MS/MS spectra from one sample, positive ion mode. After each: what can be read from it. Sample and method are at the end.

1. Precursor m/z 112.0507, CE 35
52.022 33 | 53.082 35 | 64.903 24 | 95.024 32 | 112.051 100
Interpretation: C4H6N3O+; most likely C4H5N3O as [M+H]+. No structure assigned. tR 4.2 min.

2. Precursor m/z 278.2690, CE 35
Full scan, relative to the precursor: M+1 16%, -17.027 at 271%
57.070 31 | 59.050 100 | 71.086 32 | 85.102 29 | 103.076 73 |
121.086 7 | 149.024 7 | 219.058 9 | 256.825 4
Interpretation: Tentatively 1-[2-(2-methoxyethoxy)ethoxy]decane, CCCCCCCCCCOCCOCCOC or a related isomer (C15H32O3, [M+NH4]+). Class: Organooxygen compounds. Confidence 0.52. tR 4.0 min.
Peak formulas, by exact mass: m/z 57.070 C4H9+ | m/z 59.050 C3H7O+ | m/z 71.086 C5H11+ | m/z 85.102 C6H13+ | m/z 103.076 C5H11O2+ | m/z 121.086 C5H13O3+
Ranked candidates for C15H32O3 [M+NH4]+: 1-[2-(2-methoxyethoxy)ethoxy]decane, CCCCCCCCCCOCCOCCOC: 52% | 2-(1-decoxypropan-2-yloxy)ethanol, CCCCCCCCCCOCC(C)OCCO: 4% | something else: 44%

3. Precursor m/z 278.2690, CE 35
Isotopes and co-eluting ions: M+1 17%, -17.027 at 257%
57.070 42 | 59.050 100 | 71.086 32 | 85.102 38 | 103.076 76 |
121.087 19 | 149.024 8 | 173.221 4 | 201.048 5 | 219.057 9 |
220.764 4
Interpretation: Tentatively 1-[2-(2-methoxyethoxy)ethoxy]decane, CCCCCCCCCCOCCOCCOC or a related isomer (C15H32O3, [M+NH4]+). Class: Organooxygen compounds. Confidence 0.52. tR 4.1 min.
Peak formulas, by exact mass: m/z 57.070 C4H9+ | m/z 59.050 C3H7O+ | m/z 71.086 C5H11+ | m/z 85.102 C6H13+ | m/z 103.076 C5H11O2+ | m/z 121.087 C5H13O3+
Ranked candidates for C15H32O3 [M+NH4]+: 1-[2-(2-methoxyethoxy)ethoxy]decane, CCCCCCCCCCOCCOCCOC: 52% | 2-(1-decoxypropan-2-yloxy)ethanol, CCCCCCCCCCOCC(C)OCCO: 4% | something else: 44%

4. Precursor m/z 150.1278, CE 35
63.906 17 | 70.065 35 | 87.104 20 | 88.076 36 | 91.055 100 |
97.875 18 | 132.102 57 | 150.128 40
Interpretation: Composition C10H16N+; not identified further. The spectrum may be mixed. tR 4.1 min.

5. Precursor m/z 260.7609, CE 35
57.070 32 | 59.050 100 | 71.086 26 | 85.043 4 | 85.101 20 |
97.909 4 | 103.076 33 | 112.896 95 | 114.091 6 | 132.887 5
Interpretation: No confident formula. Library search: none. The spectrum may be mixed. tR 4.1 min.

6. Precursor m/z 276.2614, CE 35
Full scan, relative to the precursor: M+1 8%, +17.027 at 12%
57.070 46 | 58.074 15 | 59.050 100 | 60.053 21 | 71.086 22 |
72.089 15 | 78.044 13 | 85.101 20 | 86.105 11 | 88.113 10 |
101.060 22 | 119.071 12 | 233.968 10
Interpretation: C16H35O3+; most likely C16H34O3 as [M+H]+. No structure assigned. The selected precursor is its M+1 isotope peak. Confidence 0.91. tR 4.1 min.

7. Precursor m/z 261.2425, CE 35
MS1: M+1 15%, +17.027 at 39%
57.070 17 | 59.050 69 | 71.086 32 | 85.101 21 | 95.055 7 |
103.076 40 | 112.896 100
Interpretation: C15H33O3+; most likely C15H32O3 as [M+H]+. No structure assigned. Confidence 0.96. tR 4.1 min.
Peak formulas, by exact mass: m/z 57.070 C4H9+ | m/z 59.050 C3H7O+ | m/z 71.086 C5H11+ | m/z 85.101 C6H13+ | m/z 103.076 C5H11O2+
Ranked candidates for C15H32O3 [M+H]+: 1-[2-(2-methoxyethoxy)ethoxy]decane, CCCCCCCCCCOCCOCCOC: 45% | something else: 55%

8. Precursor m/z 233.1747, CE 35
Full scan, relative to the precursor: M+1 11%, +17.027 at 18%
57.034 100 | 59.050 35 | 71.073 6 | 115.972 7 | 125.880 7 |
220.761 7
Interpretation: Tentative composition C12H25O4+. Confidence 0.87. tR 4.1 min.
Peak formulas, by exact mass: m/z 57.034 C3H5O+ | m/z 59.050 C3H7O+
Ranked candidates: Tetrapropylene glycol, CC(O)COC(C)COC(C)COC(C)CO as [M+H-H2O]+: 4% | CC=COCC(C)OCC(C)OCC(C)O as [M+H]+: 4% | 3-[3-(3-prop-2-enoxypropoxy)propoxy]propan-1-ol, C=CCOCCCOCCCOCCCO as [M+H]+: 3% | CC=COC(C)COCC(C)OCC(C)O as [M+H]+ (in silico): 3% | something else: 86%

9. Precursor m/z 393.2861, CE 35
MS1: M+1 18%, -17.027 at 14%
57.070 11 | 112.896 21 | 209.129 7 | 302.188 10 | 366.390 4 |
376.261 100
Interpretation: Tentatively CC(C)(C)C(=O)Nc1cc(NC(=O)C(C)(C)C)cc(NC(=O)C(C)(C)C)c1 or a related isomer (C21H33N3O3, [M+NH4]+). Class: Benzene and substituted derivatives. Confidence 0.51. tR 4.2 min.
Peak formulas, by exact mass: m/z 57.070 C4H9+ | m/z 209.129 C11H17N2O2+ | m/z 302.188 C19H26O3+• | m/z 376.261 C21H34N3O3+ (NH3 lost)
Ranked candidates for C21H33N3O3 [M+NH4]+: CC(C)(C)C(=O)Nc1cc(NC(=O)C(C)(C)C)cc(NC(=O)C(C)(C)C)c1: 36% | something else: 64%

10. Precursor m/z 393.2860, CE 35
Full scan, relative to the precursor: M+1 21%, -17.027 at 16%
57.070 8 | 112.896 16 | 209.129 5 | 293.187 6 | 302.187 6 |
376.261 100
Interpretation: Tentatively CC(C)(C)C(=O)Nc1cc(NC(=O)C(C)(C)C)cc(NC(=O)C(C)(C)C)c1 or a related isomer (C21H33N3O3, [M+NH4]+). Class: Benzene and substituted derivatives. Confidence 0.51. tR 4.1 min.
Peak formulas, by exact mass: m/z 57.070 C4H9+ | m/z 209.129 C11H17N2O2+ | m/z 293.187 C16H25N2O3+ | m/z 376.261 C21H34N3O3+ (NH3 lost)
Ranked candidates for C21H33N3O3 [M+NH4]+: CC(C)(C)C(=O)Nc1cc(NC(=O)C(C)(C)C)cc(NC(=O)C(C)(C)C)c1: 36% | something else: 64%

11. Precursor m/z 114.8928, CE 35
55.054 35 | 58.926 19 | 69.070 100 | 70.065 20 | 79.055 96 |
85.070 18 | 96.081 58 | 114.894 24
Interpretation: No confident formula. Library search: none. tR 4.1 min.

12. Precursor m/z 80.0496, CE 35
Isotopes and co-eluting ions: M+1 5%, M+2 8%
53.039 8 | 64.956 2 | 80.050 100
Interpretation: Composition C5H6N+; not identified further. This scan alone may not settle the call. Confidence 0.98. tR 4.0 min.
Peak formulas, by exact mass: m/z 53.039 C4H5+ (HCN lost) | m/z 80.050 precursor

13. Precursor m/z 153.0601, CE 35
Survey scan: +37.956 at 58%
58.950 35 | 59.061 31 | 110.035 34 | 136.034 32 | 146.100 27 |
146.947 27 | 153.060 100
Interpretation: Composition C5H6N5O+; not identified further. The selected precursor is its M+1 isotope peak. tR 4.0 min.

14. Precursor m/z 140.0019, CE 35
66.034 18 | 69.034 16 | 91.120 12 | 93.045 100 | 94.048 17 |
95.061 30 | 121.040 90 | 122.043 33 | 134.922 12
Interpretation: No confident formula. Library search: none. tR 4.1 min.

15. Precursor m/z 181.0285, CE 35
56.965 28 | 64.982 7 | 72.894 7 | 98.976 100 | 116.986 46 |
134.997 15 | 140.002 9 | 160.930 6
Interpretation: Reads as inorganic or metal-containing ion. Confidence 0.80. tR 4.1 min.

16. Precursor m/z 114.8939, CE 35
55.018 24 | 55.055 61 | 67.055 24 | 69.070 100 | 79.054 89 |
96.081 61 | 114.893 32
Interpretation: No confident formula. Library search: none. tR 4.1 min.

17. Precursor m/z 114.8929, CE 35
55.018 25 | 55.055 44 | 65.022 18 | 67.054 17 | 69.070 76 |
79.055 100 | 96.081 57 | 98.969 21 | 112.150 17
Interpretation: No confident formula. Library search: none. The spectrum may be mixed. tR 4.2 min.

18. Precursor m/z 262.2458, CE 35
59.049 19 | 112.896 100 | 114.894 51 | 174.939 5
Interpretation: Composition C15H33O3+; not identified further. The selected precursor is its M+1 isotope peak. The spectrum may be mixed. tR 4.1 min.

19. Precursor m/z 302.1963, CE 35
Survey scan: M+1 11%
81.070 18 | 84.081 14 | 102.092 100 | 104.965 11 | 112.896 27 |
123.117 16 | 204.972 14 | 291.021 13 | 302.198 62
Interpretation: [M+H]+ of C15H27NO5; best candidate, uncertain: CC1(C)CC(OC(=O)CCC(=O)O)CC(C)(C)N1CCO. Confidence 0.61. tR 4.2 min.
Peak formulas, by exact mass: m/z 81.070 C6H9+ | m/z 84.081 C5H10N+ | m/z 102.092 C5H12NO+ | m/z 123.117 C9H15+ | m/z 302.198 precursor
Ranked candidates for C15H27NO5 [M+H]+: CC1(C)CC(OC(=O)CCC(=O)O)CC(C)(C)N1CCO: 61% | CC1(C)CC(O)CC(C)(C)N1CCOC(=O)CCC(=O)O: 5% | CCON1C(C)(C)CC(OC(=O)CCC(=O)O)CC1(C)C: 4% | CC(O)N1C(C)(C)CC(OC(=O)CCC(=O)O)CC1(C)C: 3% | something else: 27%

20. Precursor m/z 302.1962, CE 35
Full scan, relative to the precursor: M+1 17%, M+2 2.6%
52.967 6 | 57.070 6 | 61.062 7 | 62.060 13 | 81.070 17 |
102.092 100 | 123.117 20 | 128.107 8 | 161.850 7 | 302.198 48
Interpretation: [M+H]+ of C15H27NO5; best candidate, uncertain: CC1(C)CC(OC(=O)CCC(=O)O)CC(C)(C)N1CCO. Confidence 0.63. tR 4.1 min.
Peak formulas, by exact mass: m/z 57.070 C4H9+ | m/z 62.060 C2H8NO+ | m/z 81.070 C6H9+ | m/z 102.092 C5H12NO+ | m/z 123.117 C9H15+ | m/z 128.107 C7H14NO+ | m/z 302.198 precursor
Ranked candidates for C15H27NO5 [M+H]+: CC1(C)CC(OC(=O)CCC(=O)O)CC(C)(C)N1CCO: 63% | CC1(C)CC(O)CC(C)(C)N1CCOC(=O)CCC(=O)O: 5% | CCON1C(C)(C)CC(OC(=O)CCC(=O)O)CC1(C)C: 4% | CC(O)N1C(C)(C)CC(OC(=O)CCC(=O)O)CC1(C)C: 3% | something else: 25%

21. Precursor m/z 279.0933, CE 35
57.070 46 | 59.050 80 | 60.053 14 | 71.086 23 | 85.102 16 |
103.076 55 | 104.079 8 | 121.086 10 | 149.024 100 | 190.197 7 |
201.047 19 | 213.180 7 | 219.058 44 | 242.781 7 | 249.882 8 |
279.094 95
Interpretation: Tentative composition C18H16OP+. The spectrum may be mixed. tR 4.1 min.

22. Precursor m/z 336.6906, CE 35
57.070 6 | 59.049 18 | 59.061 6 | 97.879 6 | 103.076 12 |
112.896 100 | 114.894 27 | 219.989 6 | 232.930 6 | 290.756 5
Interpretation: Reads as inorganic or metal-containing ion. Confidence 0.80. tR 4.1 min.

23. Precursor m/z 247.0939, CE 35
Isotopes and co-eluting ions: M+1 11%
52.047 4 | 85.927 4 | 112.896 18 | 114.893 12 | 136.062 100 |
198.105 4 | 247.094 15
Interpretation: No confident formula. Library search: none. tR 4.2 min.

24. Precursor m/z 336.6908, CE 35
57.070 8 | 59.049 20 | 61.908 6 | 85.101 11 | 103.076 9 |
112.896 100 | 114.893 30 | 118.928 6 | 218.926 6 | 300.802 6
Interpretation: Reads as inorganic or metal-containing ion. Confidence 0.80. The spectrum may be mixed. tR 4.2 min.

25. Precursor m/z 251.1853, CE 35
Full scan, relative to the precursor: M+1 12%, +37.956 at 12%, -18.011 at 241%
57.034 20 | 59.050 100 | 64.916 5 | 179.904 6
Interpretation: Likely Tetrapropylene glycol, CC(O)COC(C)COC(C)COC(C)CO (C12H26O5, [M+H]+). Class: Organooxygen compounds. Confidence 0.71. tR 4.1 min.
Peak formulas, by exact mass: m/z 57.034 C3H5O+ | m/z 59.050 C3H7O+
Ranked candidates for C12H26O5 [M+H]+: Tetrapropylene glycol, CC(O)COC(C)COC(C)COC(C)CO: 71% | CC(O)COC(C)COCC(C)OCC(C)O: 6% | something else: 23%

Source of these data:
Sample origin: Vibrio cholerae
Mass spectrometer: Thermo Fusion Orbitrap
Material: bacterial cells
Strain: N16961 background
Method: hilic pos
Sample: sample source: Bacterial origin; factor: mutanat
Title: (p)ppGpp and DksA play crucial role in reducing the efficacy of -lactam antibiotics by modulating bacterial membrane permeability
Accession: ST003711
